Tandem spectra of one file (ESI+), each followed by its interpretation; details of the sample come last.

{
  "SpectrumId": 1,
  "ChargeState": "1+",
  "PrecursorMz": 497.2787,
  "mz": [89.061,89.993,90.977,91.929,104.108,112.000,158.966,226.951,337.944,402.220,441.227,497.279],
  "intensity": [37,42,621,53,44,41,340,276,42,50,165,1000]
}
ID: Ion formula C28H43NaO4P+; adduct and structure open. This ion alone may not settle the call. Some main peaks are unassigned, so the spectrum may be mixed. Elutes at 6.4 min.

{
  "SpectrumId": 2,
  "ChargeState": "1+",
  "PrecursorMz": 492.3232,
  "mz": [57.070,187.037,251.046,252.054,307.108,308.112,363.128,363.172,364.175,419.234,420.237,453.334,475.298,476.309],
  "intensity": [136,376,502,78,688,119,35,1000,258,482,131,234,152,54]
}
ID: [M+NH4]+ of C28H43O4P; best candidate, uncertain: bis(2,4-ditert-butylphenyl) hydrogen phosphate, CC(C)(C)c1ccc(OP(=O)(O)Oc2ccc(C(C)(C)C)cc2C(C)(C)C)c(C(C)(C)C)c1. Class: Organic phosphoric acids and derivatives. Elutes at 6.4 min.
Assigned peaks: 57.070 C4H9+; 251.046 C12H12O4P+; 307.108 C16H20O4P+ loss of C12H27N; 363.172 C20H28O4P+ loss of C8H19N; 419.234 C24H36O4P+ loss of C4H11N; 475.298 C28H44O4P+ loss of NH3
Chance of each structure for C28H43O4P [M+NH4]+: 0.63 bis(2,4-ditert-butylphenyl) hydrogen phosphate, CC(C)(C)c1ccc(OP(=O)(O)Oc2ccc(C(C)(C)C)cc2C(C)(C)C)c(C(C)(C)C)c1; 0.04 bis(2,6-ditert-butylphenyl) hydrogen phosphate, CC(C)(C)c1cccc(C(C)(C)C)c1OP(=O)(O)Oc1c(C(C)(C)C)cccc1C(C)(C)C; 0.03 bis(3,5-ditert-butylphenyl) hydrogen phosphate, CC(C)(C)c1cc(OP(=O)(O)Oc2cc(C(C)(C)C)cc(C(C)(C)C)c2)cc(C(C)(C)C)c1; 0.30 something else

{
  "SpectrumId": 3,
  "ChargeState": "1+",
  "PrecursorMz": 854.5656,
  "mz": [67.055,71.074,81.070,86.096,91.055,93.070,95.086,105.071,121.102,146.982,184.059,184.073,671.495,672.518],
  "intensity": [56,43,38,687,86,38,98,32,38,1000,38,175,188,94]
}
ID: Likely formula C48H82NO8P ([M+Na]+, ion C48H82NNaO8P+). Class: Glycerophospholipids. Elutes at 6.2 min.
Assigned peaks: 67.055 C5H7+; 86.096 C5H12N+; 91.055 C7H7+; 95.086 C7H11+; 146.982 C2H5NaO4P+

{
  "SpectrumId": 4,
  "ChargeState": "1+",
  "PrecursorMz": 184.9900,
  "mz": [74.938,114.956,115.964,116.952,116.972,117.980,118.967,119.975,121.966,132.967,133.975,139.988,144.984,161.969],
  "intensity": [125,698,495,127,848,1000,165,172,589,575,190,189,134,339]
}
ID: Reads as inorganic or metal-containing ion. Elutes at 6.2 min.

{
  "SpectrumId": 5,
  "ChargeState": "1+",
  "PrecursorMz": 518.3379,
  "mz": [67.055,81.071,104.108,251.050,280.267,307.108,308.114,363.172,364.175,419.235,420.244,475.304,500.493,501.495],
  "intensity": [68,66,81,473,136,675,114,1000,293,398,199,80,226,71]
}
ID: Tentative composition C30H49NO4P+. Elutes at 6.4 min.
Assigned peaks: 67.055 C5H7+; 81.071 C6H9+; 104.108 C5H14NO+; 307.108 C16H20O4P+; 363.172 C20H28O4P+ loss of C10H21N; 419.235 C24H36O4P+ loss of C6H13N
Chance of each structure for C30H45O4P [M+NH4]+: 0.18 C=COP(=O)(Oc1ccc(C(C)(C)C)cc1C(C)(C)C)Oc1ccc(C(C)(C)C)cc1C(C)(C)C (in silico); 0.82 something else

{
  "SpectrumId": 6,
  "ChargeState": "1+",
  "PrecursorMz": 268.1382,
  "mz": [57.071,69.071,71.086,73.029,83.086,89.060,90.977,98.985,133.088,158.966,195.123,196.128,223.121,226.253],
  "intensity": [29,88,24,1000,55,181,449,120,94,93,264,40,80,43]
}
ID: Tentative composition C10H22NO7+. This scan alone may not settle the call. Elutes at 6.3 min.
Assigned peaks: 69.071 C5H9+ loss of C5H13NO7; 73.029 C3H5O2+ loss of C7H17NO5; 83.086 C6H11+ loss of C4H11NO7; 89.060 C4H9O2+ loss of C6H13NO5; 195.123 C8H19O5+ loss of C2H3NO2

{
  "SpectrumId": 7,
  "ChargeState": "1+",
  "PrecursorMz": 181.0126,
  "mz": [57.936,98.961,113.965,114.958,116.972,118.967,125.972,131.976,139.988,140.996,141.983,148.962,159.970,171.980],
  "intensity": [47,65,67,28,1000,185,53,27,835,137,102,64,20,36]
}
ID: Reads as inorganic or metal-containing ion. Elutes at 6.3 min.

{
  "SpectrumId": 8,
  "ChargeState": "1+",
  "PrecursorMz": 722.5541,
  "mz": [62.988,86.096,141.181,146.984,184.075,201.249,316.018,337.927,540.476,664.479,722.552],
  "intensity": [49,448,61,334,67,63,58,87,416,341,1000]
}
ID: Tentative composition C42H76NO8+. Elutes at 6.3 min.
Assigned peaks: 86.096 C5H12N+; 184.075 C12H10NO+; 540.476 C36H62NO2+ loss of C6H14O6; 664.479 C38H66NO8+ loss of C4H10; 722.552 precursor

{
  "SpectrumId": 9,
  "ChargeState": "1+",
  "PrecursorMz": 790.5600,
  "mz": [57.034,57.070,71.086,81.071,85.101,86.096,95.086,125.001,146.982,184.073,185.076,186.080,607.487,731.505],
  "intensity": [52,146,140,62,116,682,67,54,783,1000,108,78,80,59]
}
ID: Small ions: 95.086 C7H11+, 86.096 C5H12N+, 85.101 C6H13+, 81.071 C6H9+, 71.086 C5H11+, 57.070 C4H9+, 57.034 C3H5O+. No confident formula. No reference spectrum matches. Elutes at 6.2 min.

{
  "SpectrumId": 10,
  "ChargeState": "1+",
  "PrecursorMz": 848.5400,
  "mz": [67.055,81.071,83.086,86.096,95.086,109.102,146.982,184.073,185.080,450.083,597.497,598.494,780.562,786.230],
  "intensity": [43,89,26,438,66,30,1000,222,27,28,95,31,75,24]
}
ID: Tentative composition C45H80NNaO10P+. This scan alone may not settle the call. Elutes at 6.2 min.
Assigned peaks: 67.055 C5H7+; 81.071 C6H9+; 86.096 C5H12N+; 95.086 C7H11+; 146.982 C2H5NaO4P+
Chance of each structure for C45H80NO10P [M+Na]+: 0.08 CCCCCCCCCCCCCCCCC(=O)OC(COC(=O)CCCC=CCC1C=CC(=O)C1C=CC(O)CCCCC)COP(=O)([O-])OCC[N+](C)(C)C; 0.05 CCCCCCCCCCCCCCCCC(=O)OCC(COP(=O)([O-])OCC[N+](C)(C)C)OC(=O)CCCC=CCC1C=CC(=O)C1C=CC(O)CCCCC; 0.87 something else

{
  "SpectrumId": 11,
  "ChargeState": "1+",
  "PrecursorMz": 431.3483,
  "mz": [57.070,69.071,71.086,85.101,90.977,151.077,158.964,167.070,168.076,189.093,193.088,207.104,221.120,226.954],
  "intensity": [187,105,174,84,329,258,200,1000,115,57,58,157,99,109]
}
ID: Small ions: 85.101 C6H13+, 71.086 C5H11+, 69.071 C5H9+, 57.070 C4H9+. No confident formula. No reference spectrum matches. Elutes at 6.3 min.

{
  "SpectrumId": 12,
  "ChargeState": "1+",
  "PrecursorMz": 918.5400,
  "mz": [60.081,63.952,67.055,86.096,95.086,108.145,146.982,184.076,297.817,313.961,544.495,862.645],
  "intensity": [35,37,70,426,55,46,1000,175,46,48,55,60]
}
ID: Small ions: 95.086 C7H11+, 86.096 C5H12N+, 67.055 C5H7+. No confident formula. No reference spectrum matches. Elutes at 6.3 min.

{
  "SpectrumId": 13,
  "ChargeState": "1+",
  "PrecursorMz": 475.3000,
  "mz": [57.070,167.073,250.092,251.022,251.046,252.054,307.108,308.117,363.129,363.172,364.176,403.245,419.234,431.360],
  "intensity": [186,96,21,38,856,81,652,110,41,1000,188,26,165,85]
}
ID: Likely formula C28H43O4P ([M+H]+, ion C28H44O4P+). Class: Organic phosphoric acids and derivatives. Elutes at 6.4 min.
Assigned peaks: 57.070 C4H9+; 251.046 C12H12O4P+; 307.108 C16H20O4P+ loss of C12H24; 308.117 C16H21O4P+•; 363.172 C20H28O4P+ loss of C8H16; 419.234 C24H36O4P+ loss of C4H8
Chance of each structure for C28H43O4P [M+H]+: 0.30 bis(2,4-ditert-butylphenyl) hydrogen phosphate, CC(C)(C)c1ccc(OP(=O)(O)Oc2ccc(C(C)(C)C)cc2C(C)(C)C)c(C(C)(C)C)c1; 0.07 bis(2,6-ditert-butylphenyl) hydrogen phosphate, CC(C)(C)c1cccc(C(C)(C)C)c1OP(=O)(O)Oc1c(C(C)(C)C)cccc1C(C)(C)C; 0.04 CC(C)(C)CC(C)(C)c1ccc(OP(=O)(O)Oc2ccc(C(C)(C)CC(C)(C)C)cc2)cc1; 0.03 bis(3,5-ditert-butylphenyl) hydrogen phosphate, CC(C)(C)c1cc(OP(=O)(O)Oc2cc(C(C)(C)C)cc(C(C)(C)C)c2)cc(C(C)(C)C)c1; 0.56 something else

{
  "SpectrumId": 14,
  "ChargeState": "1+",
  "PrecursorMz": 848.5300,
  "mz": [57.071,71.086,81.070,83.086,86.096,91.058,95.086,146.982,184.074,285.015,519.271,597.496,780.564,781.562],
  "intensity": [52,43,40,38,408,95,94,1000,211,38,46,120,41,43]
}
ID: Small ions: 95.086 C7H11+, 86.096 C5H12N+, 57.071 C4H9+. No confident formula. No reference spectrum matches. Elutes at 6.4 min.

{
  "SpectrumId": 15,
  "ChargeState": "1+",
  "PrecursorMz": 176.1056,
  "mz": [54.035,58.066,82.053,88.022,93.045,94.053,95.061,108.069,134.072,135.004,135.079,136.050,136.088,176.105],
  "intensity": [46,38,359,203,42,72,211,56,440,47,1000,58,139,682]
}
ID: Tentative composition C11H14NO+. This scan alone may not settle the call. Elutes at 6.3 min.

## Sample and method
Source: Homo sapiens
Acquired on: Q Exactive
Preparation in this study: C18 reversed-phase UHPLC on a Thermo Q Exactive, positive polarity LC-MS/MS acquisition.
Material: blood plasma
Method: C18 RP-UHPLC, positive mode, Q Exactive
Project: ONR HumanStudy
Keywords: Sleep
